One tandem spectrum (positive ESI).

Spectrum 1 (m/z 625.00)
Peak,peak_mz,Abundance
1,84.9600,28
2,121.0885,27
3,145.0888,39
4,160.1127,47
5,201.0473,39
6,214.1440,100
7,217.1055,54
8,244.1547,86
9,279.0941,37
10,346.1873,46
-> Reads as inorganic or metal-containing ion. This scan alone may not settle the call. Elutes at 2.3 min.

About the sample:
Source given for the study: cover crops
Study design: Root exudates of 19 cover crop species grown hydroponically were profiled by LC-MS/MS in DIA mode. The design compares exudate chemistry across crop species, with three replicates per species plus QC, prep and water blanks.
Setting: hydroponic
Method: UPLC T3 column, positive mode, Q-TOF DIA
Material: root exudate
Title: CoverCrop RootExudates LCMS/MS DIA
